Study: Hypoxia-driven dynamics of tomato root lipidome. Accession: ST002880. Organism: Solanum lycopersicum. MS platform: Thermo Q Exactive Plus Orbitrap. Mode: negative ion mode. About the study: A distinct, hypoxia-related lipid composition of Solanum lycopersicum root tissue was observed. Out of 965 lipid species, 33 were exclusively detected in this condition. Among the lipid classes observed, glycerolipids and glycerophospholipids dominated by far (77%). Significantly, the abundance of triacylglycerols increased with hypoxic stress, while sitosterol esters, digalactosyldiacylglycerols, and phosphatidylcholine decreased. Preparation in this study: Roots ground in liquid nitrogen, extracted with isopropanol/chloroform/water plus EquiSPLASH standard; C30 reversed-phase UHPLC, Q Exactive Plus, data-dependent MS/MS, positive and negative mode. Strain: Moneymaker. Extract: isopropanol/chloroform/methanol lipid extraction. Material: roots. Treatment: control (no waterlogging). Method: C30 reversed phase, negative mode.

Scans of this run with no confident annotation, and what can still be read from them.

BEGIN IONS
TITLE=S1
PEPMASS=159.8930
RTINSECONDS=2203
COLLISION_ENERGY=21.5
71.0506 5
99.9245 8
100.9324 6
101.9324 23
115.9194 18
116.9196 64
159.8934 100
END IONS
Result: Reads as inorganic or metal-containing ion. Estimated probability 0.80. The spectrum may be mixed.

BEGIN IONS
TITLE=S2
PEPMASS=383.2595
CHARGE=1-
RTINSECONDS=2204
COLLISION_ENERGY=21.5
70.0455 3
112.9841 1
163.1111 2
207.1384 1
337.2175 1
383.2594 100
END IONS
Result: C25H35O3-; most likely C25H36O3 as [M-H]-. No structure assigned.

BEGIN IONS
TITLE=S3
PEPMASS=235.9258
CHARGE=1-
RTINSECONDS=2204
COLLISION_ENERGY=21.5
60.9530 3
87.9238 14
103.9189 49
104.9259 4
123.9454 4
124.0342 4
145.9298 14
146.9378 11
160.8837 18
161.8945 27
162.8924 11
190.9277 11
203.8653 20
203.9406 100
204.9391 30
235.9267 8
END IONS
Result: Reads as inorganic or metal-containing ion. Estimated probability 0.80.

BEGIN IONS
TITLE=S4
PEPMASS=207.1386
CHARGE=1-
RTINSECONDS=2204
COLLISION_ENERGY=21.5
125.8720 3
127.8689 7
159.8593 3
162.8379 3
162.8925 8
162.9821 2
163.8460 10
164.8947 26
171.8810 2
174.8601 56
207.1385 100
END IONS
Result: Composition C13H19O2-; not identified further. May be an in-source fragment. The spectrum may be mixed.

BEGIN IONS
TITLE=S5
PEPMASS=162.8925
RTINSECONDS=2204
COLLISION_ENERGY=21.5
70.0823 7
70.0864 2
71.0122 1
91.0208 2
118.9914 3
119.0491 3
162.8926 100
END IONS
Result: Reads as inorganic or metal-containing ion. This scan alone may not settle the call. Estimated probability 0.78.

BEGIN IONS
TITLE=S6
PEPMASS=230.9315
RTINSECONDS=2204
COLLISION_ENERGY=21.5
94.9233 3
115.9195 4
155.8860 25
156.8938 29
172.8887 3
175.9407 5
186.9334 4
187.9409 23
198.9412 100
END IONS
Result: Reads as inorganic or metal-containing ion. Estimated probability 0.80.

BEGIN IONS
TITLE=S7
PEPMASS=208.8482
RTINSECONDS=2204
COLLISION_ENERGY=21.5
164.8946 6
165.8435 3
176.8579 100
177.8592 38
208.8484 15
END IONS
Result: Reads as inorganic or metal-containing ion. Estimated probability 0.80.

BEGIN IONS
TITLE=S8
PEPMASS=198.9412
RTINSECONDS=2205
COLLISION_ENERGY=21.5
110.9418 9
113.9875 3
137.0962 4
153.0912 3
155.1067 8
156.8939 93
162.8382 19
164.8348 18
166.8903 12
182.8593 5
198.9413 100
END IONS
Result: Reads as inorganic or metal-containing ion. Estimated probability 0.80. The spectrum may be mixed.
